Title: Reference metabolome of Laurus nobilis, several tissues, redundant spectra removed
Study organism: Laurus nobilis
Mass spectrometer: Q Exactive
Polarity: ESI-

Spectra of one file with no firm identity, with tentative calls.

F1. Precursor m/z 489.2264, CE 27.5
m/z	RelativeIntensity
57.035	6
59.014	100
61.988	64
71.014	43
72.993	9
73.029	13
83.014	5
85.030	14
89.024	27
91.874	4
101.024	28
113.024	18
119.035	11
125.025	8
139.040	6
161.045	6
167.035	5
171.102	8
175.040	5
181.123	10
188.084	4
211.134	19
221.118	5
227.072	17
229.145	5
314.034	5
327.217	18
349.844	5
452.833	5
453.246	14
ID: Small ions: 125.025 C6H5O3-, 113.024 C5H5O3-, 101.024 C4H5O3-, 89.024 C3H5O3-, 85.030 C4H5O2-, 83.014 C4H3O2-, 73.029 C3H5O2-, 72.993 C2HO3-, 71.014 C3H3O2-, 59.014 C2H3O2-, 57.035 C3H5O-. Formula: undetermined. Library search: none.

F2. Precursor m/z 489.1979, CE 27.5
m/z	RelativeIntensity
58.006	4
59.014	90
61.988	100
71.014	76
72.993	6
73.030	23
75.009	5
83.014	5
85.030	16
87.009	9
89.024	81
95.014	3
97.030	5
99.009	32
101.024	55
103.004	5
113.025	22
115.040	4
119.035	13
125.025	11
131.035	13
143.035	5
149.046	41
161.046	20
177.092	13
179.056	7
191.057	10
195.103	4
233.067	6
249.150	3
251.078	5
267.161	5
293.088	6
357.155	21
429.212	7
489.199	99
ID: Ion formula C22H33O12-; adduct and structure open.
Peak assignments: m/z 59.014 C2H3O2-; m/z 71.014 C3H3O2-; m/z 72.993 C2HO3-; m/z 73.030 C3H5O2-; m/z 75.009 C2H3O3-; m/z 83.014 C4H3O2-; m/z 85.030 C4H5O2-; m/z 87.009 C3H3O3-; m/z 89.024 C3H5O3-; m/z 97.030 C5H5O2-; m/z 99.009 C4H3O3-; m/z 101.024 C4H5O3-; m/z 103.004 C3H3O4-; m/z 113.025 C5H5O3-; m/z 119.035 C4H7O4-; m/z 125.025 C6H5O3-; m/z 131.035 C5H7O4-; m/z 143.035 C6H7O4-; m/z 149.046 C5H9O5-; m/z 161.046 C6H9O5-; m/z 177.092 C11H13O2-; m/z 179.056 C6H11O6-; m/z 191.057 C7H11O6-; m/z 233.067 C9H13O7-; m/z 251.078 C9H15O8-; m/z 267.161 C15H23O4-; m/z 293.088 C11H17O9-; m/z 489.199 precursor

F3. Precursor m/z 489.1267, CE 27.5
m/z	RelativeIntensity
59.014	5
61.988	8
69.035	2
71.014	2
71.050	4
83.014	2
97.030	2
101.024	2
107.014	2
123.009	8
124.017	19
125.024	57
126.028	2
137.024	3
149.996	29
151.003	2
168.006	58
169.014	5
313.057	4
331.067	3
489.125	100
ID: Small ions: 137.024 C7H5O3-, 125.024 C6H5O3-, 71.050 C4H7O-, 59.014 C2H3O2-. Candidate ion formulas, none certain: C21H21N4O10- (93% of fragment height). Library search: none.
